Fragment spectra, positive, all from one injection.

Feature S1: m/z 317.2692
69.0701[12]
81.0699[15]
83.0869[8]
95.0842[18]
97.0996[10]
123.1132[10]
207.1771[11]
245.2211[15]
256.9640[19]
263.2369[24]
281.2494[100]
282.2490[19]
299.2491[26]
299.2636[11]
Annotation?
Ion formula C18H37O4+; adduct and structure open. A better scan would help confirm this. Elutes at 173 s.

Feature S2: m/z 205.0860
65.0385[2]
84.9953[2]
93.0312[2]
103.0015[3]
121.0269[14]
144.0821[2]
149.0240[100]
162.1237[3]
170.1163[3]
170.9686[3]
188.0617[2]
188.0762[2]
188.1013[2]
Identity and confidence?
[M+H-H2O]+ of C12H14O4; probably Monobutyl phthalate, CCCCOC(=O)c1ccccc1C(=O)O or a near isomer. Class: Benzene and substituted derivatives. Confidence 0.80. Elutes at 173 s.
Possible structures for C12H14O4 [M+H-H2O]+ (probability): 38% Monobutyl phthalate, CCCCOC(=O)c1ccccc1C(=O)O; 62% not listed
Peak assignments: 149.0240 = C8H5O3+ (C4H8 lost)

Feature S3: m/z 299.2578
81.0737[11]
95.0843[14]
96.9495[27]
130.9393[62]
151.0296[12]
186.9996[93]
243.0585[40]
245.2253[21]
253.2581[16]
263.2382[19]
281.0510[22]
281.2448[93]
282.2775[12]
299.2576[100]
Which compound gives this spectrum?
Ion formula C18H35O3+; adduct and structure open. A better scan would help confirm this. Elutes at 173 s.

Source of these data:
Study design: Plasma from bariatric weight loss clinic patients with different glycemic status (normoglycemic, pre-diabetic, diabetic) and with or without neuropathy was profiled by untargeted metabolomics. The design allows comparing glycemic groups and neuropathy status.
Run type: pooled QC
Method: reversed-phase LC-MS positive mode QTOF
Title: Metabolomics Workbench ST000743 - GNPS - Metabolomics of bariatric weight loss
